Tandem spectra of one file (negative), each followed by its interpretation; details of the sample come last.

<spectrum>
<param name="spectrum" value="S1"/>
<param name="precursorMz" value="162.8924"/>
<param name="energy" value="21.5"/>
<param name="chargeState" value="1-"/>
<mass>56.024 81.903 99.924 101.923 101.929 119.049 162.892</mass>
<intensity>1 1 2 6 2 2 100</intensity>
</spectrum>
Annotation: Reads as inorganic or metal-containing ion. Estimated probability 0.80. RT = 2305 s

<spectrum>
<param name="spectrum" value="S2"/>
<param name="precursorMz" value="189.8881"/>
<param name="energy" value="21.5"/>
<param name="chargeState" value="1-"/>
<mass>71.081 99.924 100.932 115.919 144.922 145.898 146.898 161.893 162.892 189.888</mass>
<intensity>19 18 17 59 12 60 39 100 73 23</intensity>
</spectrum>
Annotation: Reads as inorganic or metal-containing ion. Estimated probability 0.80. RT = 2303 s

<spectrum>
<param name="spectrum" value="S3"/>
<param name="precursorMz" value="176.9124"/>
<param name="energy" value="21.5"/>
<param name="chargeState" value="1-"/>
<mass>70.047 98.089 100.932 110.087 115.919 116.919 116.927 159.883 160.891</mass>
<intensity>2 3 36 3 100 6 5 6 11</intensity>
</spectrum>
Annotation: Reads as inorganic or metal-containing ion. Estimated probability 0.80. RT = 2304 s

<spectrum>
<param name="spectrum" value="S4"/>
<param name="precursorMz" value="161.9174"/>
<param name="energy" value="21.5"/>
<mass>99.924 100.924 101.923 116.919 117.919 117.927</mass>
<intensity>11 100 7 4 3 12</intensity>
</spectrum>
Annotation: Reads as inorganic or metal-containing ion. Estimated probability 0.80. The spectrum may be mixed. RT = 2308 s

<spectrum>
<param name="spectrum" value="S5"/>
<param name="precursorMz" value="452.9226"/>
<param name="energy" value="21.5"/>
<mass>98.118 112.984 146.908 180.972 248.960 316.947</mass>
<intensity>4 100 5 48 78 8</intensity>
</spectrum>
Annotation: Reads as inorganic or metal-containing ion. Estimated probability 0.80. RT = 2304 s

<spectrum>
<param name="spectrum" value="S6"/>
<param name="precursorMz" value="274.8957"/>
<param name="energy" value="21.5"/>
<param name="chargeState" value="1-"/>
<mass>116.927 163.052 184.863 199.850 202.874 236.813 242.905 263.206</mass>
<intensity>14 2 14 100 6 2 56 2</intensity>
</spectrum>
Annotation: Reads as inorganic or metal-containing ion. Estimated probability 0.80. RT = 2308 s

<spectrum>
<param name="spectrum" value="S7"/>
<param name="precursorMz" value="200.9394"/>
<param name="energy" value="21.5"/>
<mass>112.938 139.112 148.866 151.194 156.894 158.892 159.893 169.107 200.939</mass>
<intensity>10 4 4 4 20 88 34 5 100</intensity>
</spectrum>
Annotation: Reads as inorganic or metal-containing ion. Estimated probability 0.80. RT = 2303 s

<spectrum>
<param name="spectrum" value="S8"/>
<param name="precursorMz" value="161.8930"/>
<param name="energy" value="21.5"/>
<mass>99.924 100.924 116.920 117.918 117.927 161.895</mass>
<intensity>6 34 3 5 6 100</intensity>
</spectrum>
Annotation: Reads as inorganic or metal-containing ion. Estimated probability 0.80. The spectrum may be mixed. RT = 2302 s

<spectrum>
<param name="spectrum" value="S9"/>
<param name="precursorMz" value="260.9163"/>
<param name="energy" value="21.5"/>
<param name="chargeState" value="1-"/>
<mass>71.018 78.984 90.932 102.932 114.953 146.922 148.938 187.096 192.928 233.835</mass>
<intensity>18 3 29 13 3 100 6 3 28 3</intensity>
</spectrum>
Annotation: Reads as inorganic or metal-containing ion. Estimated probability 0.80. RT = 2305 s

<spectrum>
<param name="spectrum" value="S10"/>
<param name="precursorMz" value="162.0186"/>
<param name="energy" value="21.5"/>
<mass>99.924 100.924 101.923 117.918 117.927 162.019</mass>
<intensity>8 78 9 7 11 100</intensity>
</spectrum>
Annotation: Reads as inorganic or metal-containing ion. Estimated probability 0.80. The spectrum may be mixed. RT = 2303 s

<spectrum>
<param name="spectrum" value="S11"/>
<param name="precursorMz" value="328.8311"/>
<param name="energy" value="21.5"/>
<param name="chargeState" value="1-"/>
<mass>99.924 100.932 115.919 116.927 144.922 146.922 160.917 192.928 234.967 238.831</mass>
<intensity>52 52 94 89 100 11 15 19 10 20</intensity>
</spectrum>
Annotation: Reads as inorganic or metal-containing ion. Estimated probability 0.80. The spectrum may be mixed. RT = 2309 s

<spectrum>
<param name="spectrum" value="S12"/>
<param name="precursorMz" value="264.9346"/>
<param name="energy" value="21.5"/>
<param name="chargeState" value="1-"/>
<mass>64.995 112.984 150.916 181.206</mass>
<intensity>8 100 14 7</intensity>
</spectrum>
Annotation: Reads as inorganic or metal-containing ion. Estimated probability 0.65. RT = 2306 s

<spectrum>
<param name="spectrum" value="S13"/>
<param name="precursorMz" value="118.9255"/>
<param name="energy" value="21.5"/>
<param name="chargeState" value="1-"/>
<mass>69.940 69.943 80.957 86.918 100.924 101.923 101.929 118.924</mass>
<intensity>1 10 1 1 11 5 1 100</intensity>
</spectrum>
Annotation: Reads as inorganic or metal-containing ion. Estimated probability 0.80. The spectrum may be mixed. RT = 2308 s

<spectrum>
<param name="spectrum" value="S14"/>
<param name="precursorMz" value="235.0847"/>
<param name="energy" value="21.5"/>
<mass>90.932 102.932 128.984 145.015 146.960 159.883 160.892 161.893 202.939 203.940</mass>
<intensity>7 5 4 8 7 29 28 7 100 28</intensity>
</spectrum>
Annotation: Reads as inorganic or metal-containing ion. Estimated probability 0.80. The spectrum may be mixed. RT = 2307 s

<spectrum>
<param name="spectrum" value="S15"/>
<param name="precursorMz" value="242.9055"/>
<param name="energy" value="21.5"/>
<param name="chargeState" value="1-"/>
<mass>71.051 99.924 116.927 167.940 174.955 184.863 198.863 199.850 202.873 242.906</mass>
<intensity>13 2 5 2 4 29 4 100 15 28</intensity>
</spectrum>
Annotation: Reads as inorganic or metal-containing ion. Estimated probability 0.80. RT = 2309 s

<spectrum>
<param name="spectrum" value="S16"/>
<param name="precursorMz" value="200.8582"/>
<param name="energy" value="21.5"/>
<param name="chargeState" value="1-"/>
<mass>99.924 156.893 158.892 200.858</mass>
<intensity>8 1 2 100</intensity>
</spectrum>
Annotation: Reads as inorganic or metal-containing ion. Estimated probability 0.80. RT = 2308 s

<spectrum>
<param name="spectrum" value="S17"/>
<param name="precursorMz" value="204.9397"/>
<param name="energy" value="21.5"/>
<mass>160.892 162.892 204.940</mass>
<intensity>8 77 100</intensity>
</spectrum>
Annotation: Reads as inorganic or metal-containing ion. Estimated probability 0.65. RT = 2304 s

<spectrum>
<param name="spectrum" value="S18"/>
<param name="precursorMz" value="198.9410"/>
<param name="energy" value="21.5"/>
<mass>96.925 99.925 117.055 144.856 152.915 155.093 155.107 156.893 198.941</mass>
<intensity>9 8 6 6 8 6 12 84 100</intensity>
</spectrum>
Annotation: Reads as inorganic or metal-containing ion. This scan alone may not settle the call. Estimated probability 0.78. RT = 2307 s

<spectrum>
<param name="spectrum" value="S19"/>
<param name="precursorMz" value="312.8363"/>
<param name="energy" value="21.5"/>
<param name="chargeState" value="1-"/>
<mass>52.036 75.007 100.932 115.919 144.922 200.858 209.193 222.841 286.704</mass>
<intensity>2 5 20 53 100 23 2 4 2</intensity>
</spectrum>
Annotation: Reads as inorganic or metal-containing ion. Estimated probability 0.80. RT = 2309 s

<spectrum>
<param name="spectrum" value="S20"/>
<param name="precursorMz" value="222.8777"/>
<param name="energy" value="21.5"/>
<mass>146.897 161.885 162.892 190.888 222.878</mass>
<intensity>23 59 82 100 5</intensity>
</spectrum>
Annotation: Reads as inorganic or metal-containing ion. Estimated probability 0.80. RT = 2305 s

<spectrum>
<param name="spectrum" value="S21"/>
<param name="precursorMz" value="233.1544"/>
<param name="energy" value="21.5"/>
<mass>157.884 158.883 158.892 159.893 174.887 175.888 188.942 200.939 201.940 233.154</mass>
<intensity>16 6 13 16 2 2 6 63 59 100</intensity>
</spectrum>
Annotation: Reads as inorganic or metal-containing ion. Estimated probability 0.80. The spectrum may be mixed. RT = 2305 s

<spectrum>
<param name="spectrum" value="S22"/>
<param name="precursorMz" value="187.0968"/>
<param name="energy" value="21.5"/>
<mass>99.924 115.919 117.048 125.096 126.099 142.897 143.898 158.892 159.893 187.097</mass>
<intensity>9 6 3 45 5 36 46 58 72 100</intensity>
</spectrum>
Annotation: Reads as inorganic or metal-containing ion. This scan alone may not settle the call. Estimated probability 0.78. RT = 2306 s

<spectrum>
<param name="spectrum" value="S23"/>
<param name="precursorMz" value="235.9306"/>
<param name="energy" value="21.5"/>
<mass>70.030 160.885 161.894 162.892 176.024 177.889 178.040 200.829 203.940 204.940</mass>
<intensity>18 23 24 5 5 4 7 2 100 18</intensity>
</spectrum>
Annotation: Reads as inorganic or metal-containing ion. Estimated probability 0.80. RT = 2305 s

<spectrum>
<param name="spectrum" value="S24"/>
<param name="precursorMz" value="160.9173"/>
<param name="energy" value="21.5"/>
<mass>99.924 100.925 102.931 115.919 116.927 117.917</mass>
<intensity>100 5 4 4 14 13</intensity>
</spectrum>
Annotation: Reads as inorganic or metal-containing ion. Estimated probability 0.80. RT = 2308 s

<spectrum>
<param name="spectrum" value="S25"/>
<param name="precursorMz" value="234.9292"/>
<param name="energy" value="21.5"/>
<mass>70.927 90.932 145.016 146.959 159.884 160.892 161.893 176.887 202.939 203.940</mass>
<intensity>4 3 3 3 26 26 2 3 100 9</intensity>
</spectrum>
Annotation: Reads as inorganic or metal-containing ion. Estimated probability 0.80. RT = 2305 s

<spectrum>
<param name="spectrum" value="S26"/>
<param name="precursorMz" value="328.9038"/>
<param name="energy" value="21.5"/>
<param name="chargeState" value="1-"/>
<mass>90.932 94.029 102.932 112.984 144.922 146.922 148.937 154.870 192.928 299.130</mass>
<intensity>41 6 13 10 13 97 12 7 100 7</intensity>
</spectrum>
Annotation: Reads as inorganic or metal-containing ion. Estimated probability 0.80. RT = 2306 s

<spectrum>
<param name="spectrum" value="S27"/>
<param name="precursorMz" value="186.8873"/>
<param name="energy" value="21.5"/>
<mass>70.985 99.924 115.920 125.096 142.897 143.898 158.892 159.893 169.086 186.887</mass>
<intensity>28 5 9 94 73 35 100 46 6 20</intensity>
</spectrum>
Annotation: Reads as inorganic or metal-containing ion. Estimated probability 0.80. The spectrum may be mixed. RT = 2302 s

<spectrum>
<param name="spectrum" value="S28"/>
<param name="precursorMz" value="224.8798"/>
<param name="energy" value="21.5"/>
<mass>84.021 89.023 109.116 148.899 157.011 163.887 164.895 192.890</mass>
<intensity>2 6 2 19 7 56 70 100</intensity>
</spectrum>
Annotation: Reads as inorganic or metal-containing ion. Estimated probability 0.80. RT = 2305 s

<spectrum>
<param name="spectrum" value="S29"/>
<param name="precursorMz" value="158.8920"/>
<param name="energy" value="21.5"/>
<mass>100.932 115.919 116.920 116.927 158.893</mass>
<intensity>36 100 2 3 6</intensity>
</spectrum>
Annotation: Reads as inorganic or metal-containing ion. Estimated probability 0.80. The spectrum may be mixed. RT = 2304 s

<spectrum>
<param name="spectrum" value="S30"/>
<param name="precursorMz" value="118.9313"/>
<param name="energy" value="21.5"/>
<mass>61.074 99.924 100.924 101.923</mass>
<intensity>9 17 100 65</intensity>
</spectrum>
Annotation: Reads as inorganic or metal-containing ion. Estimated probability 0.80. The spectrum may be mixed. RT = 2309 s

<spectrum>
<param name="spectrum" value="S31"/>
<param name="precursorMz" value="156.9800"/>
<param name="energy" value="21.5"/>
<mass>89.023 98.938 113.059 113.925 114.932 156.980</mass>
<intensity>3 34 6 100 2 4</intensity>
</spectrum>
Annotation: Reads as inorganic or metal-containing ion. Estimated probability 0.80. RT = 2310 s

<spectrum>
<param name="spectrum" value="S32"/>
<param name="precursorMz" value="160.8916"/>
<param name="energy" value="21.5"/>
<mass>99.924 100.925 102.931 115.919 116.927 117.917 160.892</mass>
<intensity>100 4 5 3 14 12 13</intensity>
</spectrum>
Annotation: Reads as inorganic or metal-containing ion. Estimated probability 0.80. The spectrum may be mixed. RT = 2309 s

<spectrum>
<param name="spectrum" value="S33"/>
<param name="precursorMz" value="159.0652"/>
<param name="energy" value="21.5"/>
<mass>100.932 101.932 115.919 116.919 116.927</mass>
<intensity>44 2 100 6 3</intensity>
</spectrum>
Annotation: Reads as inorganic or metal-containing ion. Estimated probability 0.80. The spectrum may be mixed. RT = 2303 s

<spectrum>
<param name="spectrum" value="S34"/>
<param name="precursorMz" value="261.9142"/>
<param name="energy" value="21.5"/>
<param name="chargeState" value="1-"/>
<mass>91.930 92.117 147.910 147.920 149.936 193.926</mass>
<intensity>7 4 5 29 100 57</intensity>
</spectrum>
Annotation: Reads as inorganic or metal-containing ion. Estimated probability 0.80. RT = 2304 s

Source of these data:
Species: Solanum lycopersicum
Mass spectrometer: Thermo Q Exactive Plus Orbitrap
Extract: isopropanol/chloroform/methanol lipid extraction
Strain: Moneymaker
Method: C30 reversed phase, negative mode
Material: roots
Treatment: hypoxia (48 h waterlogging)
Sample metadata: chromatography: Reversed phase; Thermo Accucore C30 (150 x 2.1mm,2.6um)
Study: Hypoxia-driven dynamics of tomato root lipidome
